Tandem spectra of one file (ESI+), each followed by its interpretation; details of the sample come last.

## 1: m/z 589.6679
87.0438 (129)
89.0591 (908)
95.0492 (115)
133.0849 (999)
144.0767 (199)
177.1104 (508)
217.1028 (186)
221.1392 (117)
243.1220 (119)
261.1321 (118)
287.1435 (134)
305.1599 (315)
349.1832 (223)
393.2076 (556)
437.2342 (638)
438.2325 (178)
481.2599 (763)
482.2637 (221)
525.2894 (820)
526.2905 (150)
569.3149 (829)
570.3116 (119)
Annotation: Fragments with one fitting formula: 95.0492 C6H7O+, 89.0591 C4H9O2+, 87.0438 C4H7O2+. RT 4.7 min.

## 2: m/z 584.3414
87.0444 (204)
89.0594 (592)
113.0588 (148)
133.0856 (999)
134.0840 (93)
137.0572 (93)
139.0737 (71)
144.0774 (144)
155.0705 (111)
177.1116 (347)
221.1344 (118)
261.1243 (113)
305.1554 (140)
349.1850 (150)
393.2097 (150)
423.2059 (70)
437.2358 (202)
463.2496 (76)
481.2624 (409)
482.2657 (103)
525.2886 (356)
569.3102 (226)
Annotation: Fragments with one fitting formula: 155.0705 C8H11O3+, 89.0594 C4H9O2+, 87.0444 C4H7O2+. RT 4.7 min.

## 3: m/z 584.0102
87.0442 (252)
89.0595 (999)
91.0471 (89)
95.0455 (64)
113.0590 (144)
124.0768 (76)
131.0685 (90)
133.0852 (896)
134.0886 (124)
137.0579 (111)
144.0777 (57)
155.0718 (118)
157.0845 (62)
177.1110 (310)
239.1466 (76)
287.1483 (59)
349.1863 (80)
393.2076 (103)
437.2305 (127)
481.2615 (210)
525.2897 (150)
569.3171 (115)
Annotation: Fragments with one fitting formula: 89.0595 C4H9O2+, 87.0442 C4H7O2+. RT 4.7 min.

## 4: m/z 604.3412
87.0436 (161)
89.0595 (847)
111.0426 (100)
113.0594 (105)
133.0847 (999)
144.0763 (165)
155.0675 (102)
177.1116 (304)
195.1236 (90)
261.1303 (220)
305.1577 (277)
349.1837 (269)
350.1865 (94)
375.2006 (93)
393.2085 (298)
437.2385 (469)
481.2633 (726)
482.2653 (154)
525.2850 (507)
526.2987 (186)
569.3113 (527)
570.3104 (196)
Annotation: Fragments with one fitting formula: 89.0595 C4H9O2+, 87.0436 C4H7O2+. RT 4.7 min.

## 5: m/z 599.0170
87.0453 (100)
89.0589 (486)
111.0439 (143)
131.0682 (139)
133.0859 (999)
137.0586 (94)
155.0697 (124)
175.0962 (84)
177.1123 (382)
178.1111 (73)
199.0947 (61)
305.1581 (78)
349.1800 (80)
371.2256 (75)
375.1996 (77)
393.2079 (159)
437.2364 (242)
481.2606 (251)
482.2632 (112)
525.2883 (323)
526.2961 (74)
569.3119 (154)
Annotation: Fragments with one fitting formula: 133.0859 C6H13O3+, 111.0439 C6H7O2+, 89.0589 C4H9O2+. RT 4.7 min.

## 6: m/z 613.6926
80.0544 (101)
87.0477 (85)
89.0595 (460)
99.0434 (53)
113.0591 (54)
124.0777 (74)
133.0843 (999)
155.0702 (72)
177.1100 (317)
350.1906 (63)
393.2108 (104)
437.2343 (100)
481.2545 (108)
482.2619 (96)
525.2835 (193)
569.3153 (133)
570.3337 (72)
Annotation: Fragments with one fitting formula: 155.0702 C8H11O3+, 89.0595 C4H9O2+. RT 4.7 min.

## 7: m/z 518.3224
104.1065 (145) = C5H14NO+
124.9991 (71) = C2H6O4P+
146.9825 (82)
184.0730 (999) = C5H15NO4P+
185.0766 (90)
311.2562 (56) = C19H35O3+
457.2404 (41)
479.2160 (74)
500.3204 (41)
518.3286 (162)
Annotation: Likely formula C26H48NO7P ([M+H]+, ion C26H49NO7P+). Class: Glycerophospholipids. Estimated probability 0.85. RT 6.5 min.

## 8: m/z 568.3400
86.0960 (53) = C5H12N+
104.1062 (316) = C5H14NO+
105.1087 (23)
124.9977 (51)
146.9802 (45)
184.0717 (999) = C5H15NO4P+
185.0755 (69)
258.1106 (36)
507.2481 (319)
508.2457 (70)
509.2531 (21)
550.3298 (47) = C30H49NO6P+
566.3184 (42)
568.3400 (260) = precursor
Annotation: Likely the lipid LPC 22:6 (C30H50NO7P, [M+H]+). Estimated probability 0.81. RT 6.8 min.

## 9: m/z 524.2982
83.0859 (42) = C6H11+
95.0851 (50) = C7H11+
109.1010 (58) = C8H13+
121.1016 (120) = C9H13+
135.1166 (57) = C10H15+
149.1322 (60) = C11H17+
153.1259 (40)
164.0084 (45)
173.0179 (54)
184.0711 (160) = C9H12O4+•
185.0751 (45)
265.2477 (54)
339.2900 (999) = C21H39O3+
340.2921 (324)
352.2833 (54) = C21H38NO3+
363.2897 (70) = C23H39O3+
385.2686 (41) = C18H42O6P+
387.2866 (197)
Annotation: Tentatively the lipid LPS 18:1 (C24H46NO9P, [M+H]+). Estimated probability 0.63. RT 6.9 min.

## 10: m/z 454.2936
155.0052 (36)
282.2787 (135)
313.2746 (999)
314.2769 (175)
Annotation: Ion formula C21H45NO7P+; adduct and structure open. This scan alone may not settle the call. RT 7.0 min.

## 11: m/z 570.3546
86.0964 (40) = C5H12N+
104.1077 (210)
146.9786 (82)
184.0719 (999) = C5H15NO4P+
185.0769 (61)
387.2777 (46)
509.2678 (53)
552.3480 (58)
568.3395 (41)
570.3557 (246) = precursor
Annotation: Likely the lipid LPC 22:5 (C30H52NO7P, [M+H]+). Estimated probability 0.88. RT 7.0 min.

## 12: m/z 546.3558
86.0958 (47) = C5H12N+
104.1068 (184) = C5H14NO+
124.9996 (52) = C2H6O4P+
146.9809 (248)
184.0223 (30)
184.0732 (999) = C5H15NO4P+
185.0770 (44)
186.0726 (23)
258.1084 (44) = C8H21NO6P+
339.2898 (225) = C21H39O3+
340.2964 (46)
485.2634 (180)
486.2699 (55)
487.2351 (24)
528.3458 (33)
544.3329 (86)
546.3560 (175) = precursor
Annotation: Likely the lipid LPC 20:3 (C28H52NO7P, [M+H]+). Estimated probability 0.71. RT 7.1 min.

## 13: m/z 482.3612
86.0963 (87) = C5H12N+
104.1063 (888) = C5H14NO+
105.1091 (63)
124.9991 (265) = C2H6O4P+
166.0627 (24)
184.0723 (999) = C5H15NO4P+
185.0760 (62)
339.2904 (50)
480.3474 (40)
482.3606 (859) = precursor
Annotation: Likely the lipid LPC O-16:0 (C24H52NO6P, [M+H]+). Estimated probability 0.75. RT 7.2 min.

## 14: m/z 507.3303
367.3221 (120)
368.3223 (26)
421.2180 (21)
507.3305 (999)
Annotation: Ion formula C27H48NaO7+; adduct and structure open. This ion alone may not settle the call. RT 7.7 min.

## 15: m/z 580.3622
96.0450 (51) = C5H6NO+
99.0445 (163) = C5H7O2+
114.0558 (161)
129.0557 (121)
155.0105 (67) = C3H8O5P+
173.0804 (59) = C8H13O4+
184.0702 (59)
188.0894 (157)
267.2649 (76)
294.3174 (61)
341.3059 (64) = C21H41O3+
395.3111 (91)
396.3164 (53)
439.3419 (999) = C26H47O5+
440.3435 (446)
441.3481 (90)
Annotation: Tentative composition C28H55NO9P+. This scan alone may not settle the call. Estimated probability 0.85. RT 8.0 min.

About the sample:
Source given for the study: food metagenome
Acquired on: maXis
Method: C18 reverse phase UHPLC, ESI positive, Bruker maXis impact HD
Extract: ethanol-water (19:1)
Material: Pork_bacon_NS_as_to_fresh_smoked_or_cured_cooked
Setting: solid material, frozen
Study: GFOP - Food - Beverage - Data set 1
Repository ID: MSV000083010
